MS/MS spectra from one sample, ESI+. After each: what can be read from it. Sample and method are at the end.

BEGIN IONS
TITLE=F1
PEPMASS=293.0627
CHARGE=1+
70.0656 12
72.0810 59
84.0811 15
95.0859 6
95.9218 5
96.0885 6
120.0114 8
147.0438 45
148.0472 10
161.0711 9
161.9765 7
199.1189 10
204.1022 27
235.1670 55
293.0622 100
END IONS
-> Low-mass fragments fit 95.0859 C7H11+, 84.0811 C5H10N+, 72.0810 C4H10N+, 70.0656 C4H8N+. Possible markers: 84.0811 (lysine or pipecolate immonium), 70.0656 (proline immonium). RT = 1.2 min

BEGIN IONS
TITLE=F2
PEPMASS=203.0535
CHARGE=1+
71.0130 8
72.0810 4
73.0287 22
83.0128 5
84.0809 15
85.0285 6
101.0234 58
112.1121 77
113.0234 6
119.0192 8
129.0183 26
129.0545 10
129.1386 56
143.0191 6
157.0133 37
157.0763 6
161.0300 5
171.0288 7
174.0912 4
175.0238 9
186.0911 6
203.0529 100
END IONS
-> Low-mass fragments fit 157.0763 C10H9N2+, 157.0133 C6H5O5+, 129.0545 C6H9O3+, 113.0234 C5H5O3+, 101.0234 C4H5O3+, 85.0285 C4H5O2+, 83.0128 C4H3O2+, 73.0287 C3H5O2+, 71.0130 C3H3O2+. RT = 1.3 min

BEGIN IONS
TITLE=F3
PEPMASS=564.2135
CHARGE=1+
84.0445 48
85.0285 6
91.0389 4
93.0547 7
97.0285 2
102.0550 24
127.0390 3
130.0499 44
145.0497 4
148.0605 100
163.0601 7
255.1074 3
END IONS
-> Low-mass fragments fit 130.0499 C5H8NO3+, 102.0550 C4H8NO2+, 93.0547 C3H9O3+, 85.0285 C4H5O2+, 84.0445 C4H6NO+. Possible markers: 84.0445 (glutamate or glutamine fragment). RT = 1.2 min

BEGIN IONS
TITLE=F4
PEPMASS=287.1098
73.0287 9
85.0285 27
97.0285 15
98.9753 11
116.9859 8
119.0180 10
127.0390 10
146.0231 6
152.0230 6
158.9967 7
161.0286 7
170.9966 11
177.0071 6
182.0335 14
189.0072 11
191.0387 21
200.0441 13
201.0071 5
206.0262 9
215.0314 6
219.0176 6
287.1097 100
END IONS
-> Low-mass fragments fit 97.0285 C5H5O2+, 85.0285 C4H5O2+, 73.0287 C3H5O2+. RT = 1.3 min

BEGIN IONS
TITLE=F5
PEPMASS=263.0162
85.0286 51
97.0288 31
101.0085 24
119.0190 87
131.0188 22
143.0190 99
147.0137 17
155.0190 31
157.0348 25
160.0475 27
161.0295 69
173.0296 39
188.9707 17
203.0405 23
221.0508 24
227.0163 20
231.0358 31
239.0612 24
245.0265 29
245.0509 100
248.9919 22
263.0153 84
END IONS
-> Low-mass fragments fit 97.0288 C5H5O2+, 85.0286 C4H5O2+. RT = 1.3 min

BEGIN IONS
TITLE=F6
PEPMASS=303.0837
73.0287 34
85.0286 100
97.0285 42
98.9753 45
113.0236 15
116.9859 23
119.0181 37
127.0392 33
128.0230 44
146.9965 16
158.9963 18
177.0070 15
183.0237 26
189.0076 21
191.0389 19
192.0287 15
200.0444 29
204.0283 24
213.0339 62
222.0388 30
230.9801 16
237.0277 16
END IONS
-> Low-mass fragments fit 127.0392 C6H7O3+, 113.0236 C5H5O3+, 97.0285 C5H5O2+, 85.0286 C4H5O2+, 73.0287 C3H5O2+. RT = 1.4 min

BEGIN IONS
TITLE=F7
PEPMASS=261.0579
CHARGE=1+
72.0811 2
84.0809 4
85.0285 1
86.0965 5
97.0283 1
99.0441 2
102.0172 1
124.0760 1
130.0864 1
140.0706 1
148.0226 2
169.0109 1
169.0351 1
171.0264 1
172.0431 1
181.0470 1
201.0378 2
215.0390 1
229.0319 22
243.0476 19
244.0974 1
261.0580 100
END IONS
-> Precursor loses H2O to 243.0476, CH4O to 229.0319. Low-mass fragments fit 99.0441 C5H7O2+. RT = 1.3 min

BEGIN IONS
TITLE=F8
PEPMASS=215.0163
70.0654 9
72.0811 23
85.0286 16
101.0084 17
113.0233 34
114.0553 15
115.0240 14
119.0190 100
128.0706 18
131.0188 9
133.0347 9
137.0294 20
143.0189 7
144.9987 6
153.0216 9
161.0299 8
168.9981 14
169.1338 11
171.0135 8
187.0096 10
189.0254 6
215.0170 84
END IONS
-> Reads as inorganic or metal-containing ion. This scan alone may not settle the call. RT = 1.4 min

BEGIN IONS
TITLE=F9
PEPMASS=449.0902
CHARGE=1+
84.0446 1
121.0648 3 C8H9O+
126.0551 2
138.0911 1
169.0106 1 C5H6NaO5+
212.0293 2
225.0370 2 C8H10NaO6+
226.0448 1
227.0528 1 C8H12NaO6+
229.0320 13 C7H10NaO7+
243.0476 18 C8H12NaO7+
259.1183 3 C12H19O6+
260.1229 1
285.0581 3 C10H14NaO8+
299.0737 1 C11H16NaO8+
302.1237 1
357.0419 1 C12H14NaO11+ (loss of C3H8O3)
359.0582 1 C12H16NaO11+ (loss of C3H6O3)
375.0537 8 C12H16NaO12+ (loss of C3H6O2)
389.0692 11 C13H18NaO12+ (loss of C2H4O2)
431.0806 3 C15H20NaO13+ (loss of H2O)
449.0906 100 C15H22NaO14+ precursor
END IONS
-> Best ion formula, uncertain: C15H22NaO14+. RT = 1.3 min

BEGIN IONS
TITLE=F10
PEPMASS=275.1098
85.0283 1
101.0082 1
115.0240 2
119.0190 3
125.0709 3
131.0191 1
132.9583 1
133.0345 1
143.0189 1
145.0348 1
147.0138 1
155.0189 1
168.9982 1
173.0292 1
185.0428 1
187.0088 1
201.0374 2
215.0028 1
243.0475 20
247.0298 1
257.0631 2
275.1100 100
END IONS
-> Composition C10H20NaO7+; not identified further. This ion alone may not settle the call. RT = 1.3 min

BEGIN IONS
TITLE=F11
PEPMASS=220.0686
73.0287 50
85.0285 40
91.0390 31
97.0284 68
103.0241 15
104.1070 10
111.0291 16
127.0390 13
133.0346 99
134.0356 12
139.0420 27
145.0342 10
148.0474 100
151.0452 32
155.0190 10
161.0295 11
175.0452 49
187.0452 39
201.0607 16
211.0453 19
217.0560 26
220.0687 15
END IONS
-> Best ion formula, uncertain: C8H11N3NaO3+. This ion alone may not settle the call. RT = 1.2 min

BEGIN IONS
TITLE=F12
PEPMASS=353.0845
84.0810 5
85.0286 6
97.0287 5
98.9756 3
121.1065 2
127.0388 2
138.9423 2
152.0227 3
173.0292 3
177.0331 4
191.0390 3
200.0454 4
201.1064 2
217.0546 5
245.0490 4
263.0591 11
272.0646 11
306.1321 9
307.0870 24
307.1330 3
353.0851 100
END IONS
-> Low-mass fragments fit 97.0287 C5H5O2+, 85.0286 C4H5O2+, 84.0810 C5H10N+. Possible markers: 84.0810 (lysine or pipecolate immonium). RT = 1.2 min

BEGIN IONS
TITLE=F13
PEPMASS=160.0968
70.0654 9 C4H8N+ (loss of C3H6O3)
114.0914 11 C6H12NO+ (loss of CH2O2)
116.0471 100
142.0863 2
160.0969 14 C7H14NO3+ precursor
END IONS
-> [M+H]+ of C7H13NO3; a weak lead is Betonicine, C[N+]1(C)CC(O)CC1C(=O)[O-] or something close to it. RT = 1.2 min.
Candidates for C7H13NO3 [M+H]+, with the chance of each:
Betonicine, C[N+]1(C)CC(O)CC1C(=O)[O-] (0.37)
4-hydroxy-1-methylpiperidine-2-carboxylic acid, CN1CCC(O)CC1C(=O)O (0.04)
Medicanine, O=C(O)C1CCN1CCCO (0.04)
not listed (0.55)

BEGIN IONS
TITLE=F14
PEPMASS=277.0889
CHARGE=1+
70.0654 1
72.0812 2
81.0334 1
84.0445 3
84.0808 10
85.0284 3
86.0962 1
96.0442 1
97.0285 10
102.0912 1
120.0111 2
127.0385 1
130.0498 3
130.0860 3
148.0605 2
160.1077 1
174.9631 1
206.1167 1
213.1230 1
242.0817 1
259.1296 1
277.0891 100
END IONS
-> Low-mass fragments fit 130.0498 C5H8NO3+, 102.0912 C5H12NO+, 97.0285 C5H5O2+, 86.0962 C5H12N+, 85.0284 C4H5O2+, 84.0808 C5H10N+, 84.0445 C4H6NO+, 81.0334 C5H5O+, 72.0812 C4H10N+, 70.0654 C4H8N+. Possible markers: 84.0808 (lysine or pipecolate immonium), 84.0445 (glutamate or glutamine fragment). RT = 1.2 min

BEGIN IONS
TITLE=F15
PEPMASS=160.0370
113.9637 4
115.0543 8
116.0471 100 C6H7NNa+ (loss of CO2)
117.0573 4
132.0808 12
133.0648 2
142.0653 3
160.0373 15 C7H7NNaO2+ precursor
END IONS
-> Ion C7H7NNaO2+, likely [M+Na]+ of C7H7NO2; structure open. RT = 1.3 min.
Candidates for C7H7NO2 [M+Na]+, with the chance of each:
2-Pyridylacetic acid, O=C(O)Cc1ccccn1 (0.06)
6-methylpyridine-2-carboxylic acid, Cc1cccc(C(=O)O)n1 (0.05)
not listed (0.89)

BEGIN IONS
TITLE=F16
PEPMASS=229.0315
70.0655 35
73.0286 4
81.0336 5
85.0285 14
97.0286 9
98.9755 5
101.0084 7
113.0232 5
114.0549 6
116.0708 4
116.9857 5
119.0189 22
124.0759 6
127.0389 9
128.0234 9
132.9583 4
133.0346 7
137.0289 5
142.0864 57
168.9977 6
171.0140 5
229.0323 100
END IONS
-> Low-mass fragments fit 127.0389 C6H7O3+, 113.0232 C5H5O3+, 97.0286 C5H5O2+, 85.0285 C4H5O2+, 73.0286 C3H5O2+. RT = 1.3 min

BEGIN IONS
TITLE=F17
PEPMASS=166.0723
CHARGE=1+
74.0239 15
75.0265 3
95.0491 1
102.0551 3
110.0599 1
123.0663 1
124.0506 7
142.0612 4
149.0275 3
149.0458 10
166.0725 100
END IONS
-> Ion C6H8N5O+, likely [M+H]+ of C6H7N5O; structure open. RT = 1.1 min

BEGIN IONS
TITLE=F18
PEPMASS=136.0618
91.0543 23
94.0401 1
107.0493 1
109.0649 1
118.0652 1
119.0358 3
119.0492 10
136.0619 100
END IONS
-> Composition C5H6N5+; not identified further. RT = 1.2 min

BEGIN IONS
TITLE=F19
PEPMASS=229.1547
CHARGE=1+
70.0654 15 C4H8N+
84.0809 1
96.0806 1
97.0285 1
114.0551 2 C5H8NO2+
114.0913 1 C6H12NO+
116.0709 1
124.0757 3 C7H10NO+
126.0913 1
142.0864 26 C7H12NO2+ (loss of C4H9NO)
170.0815 1 C8H12NO3+ (loss of C3H9N)
229.1548 100 C11H21N2O3+ precursor
END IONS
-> [M]+ of C11H21N2O3; best candidate, uncertain: Tmap, CC(C(=O)N1CCCC1C(=O)[O-])[N+](C)(C)C. Likely class: Carboxylic acids and derivatives. RT = 1.2 min.
Candidates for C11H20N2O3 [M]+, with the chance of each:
Tmap, CC(C(=O)N1CCCC1C(=O)[O-])[N+](C)(C)C (0.69)
not listed (0.31)

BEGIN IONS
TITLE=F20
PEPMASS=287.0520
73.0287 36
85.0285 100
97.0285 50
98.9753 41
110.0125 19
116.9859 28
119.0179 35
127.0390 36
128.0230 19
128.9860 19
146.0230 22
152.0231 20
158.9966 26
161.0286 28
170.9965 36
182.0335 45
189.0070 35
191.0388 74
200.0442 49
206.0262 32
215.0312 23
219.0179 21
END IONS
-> Low-mass fragments fit 127.0390 C6H7O3+, 97.0285 C5H5O2+, 85.0285 C4H5O2+, 73.0287 C3H5O2+. RT = 1.3 min

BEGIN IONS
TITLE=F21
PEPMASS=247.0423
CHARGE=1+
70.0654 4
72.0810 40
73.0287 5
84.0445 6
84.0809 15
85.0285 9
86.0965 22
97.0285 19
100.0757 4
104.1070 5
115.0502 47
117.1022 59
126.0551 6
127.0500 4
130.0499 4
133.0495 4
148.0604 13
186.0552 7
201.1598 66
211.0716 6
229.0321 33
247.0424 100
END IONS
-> Precursor loses H2O to 229.0321. Low-mass fragments fit 127.0500 C5H7N2O2+, 126.0551 C6H8NO2+, 115.0502 C4H7N2O2+, 97.0285 C5H5O2+, 85.0285 C4H5O2+, 84.0445 C4H6NO+, 73.0287 C3H5O2+. RT = 1.2 min

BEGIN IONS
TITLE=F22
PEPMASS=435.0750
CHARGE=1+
85.0286 4 C4H5O2+
97.0287 1 C5H5O2+
121.0646 2 C8H9O+
127.0386 2 C6H7O3+
145.0495 1
152.0709 1
169.0112 1
173.0297 1
183.0501 1
211.0214 1
212.0293 3
213.0374 1
225.0369 1
229.0321 34 C7H10NaO7+
245.0509 2 C6H13O10+
255.0716 1
264.0763 2
285.0576 4 C10H14NaO8+
315.0313 1 C10H12NaO10+
375.0539 17 C12H16NaO12+ (loss of C2H4O2)
417.0642 4 C14H18NaO13+ (loss of H2O)
435.0749 100 C14H20NaO14+ precursor
END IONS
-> Best ion formula, uncertain: C14H20NaO14+. RT = 1.3 min

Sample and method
Source: Solanum lycopersicum
Mass spectrometer: Q Exactive
Preparation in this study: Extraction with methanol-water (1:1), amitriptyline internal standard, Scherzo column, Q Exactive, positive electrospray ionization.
Extract: methanol-water (1:1)
Time: 3 days post planting
Material: Seedling
Method: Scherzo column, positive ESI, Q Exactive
Title: Tomato Endophyte Positive Mode
Tags: Tomato, Endophyte
Accession: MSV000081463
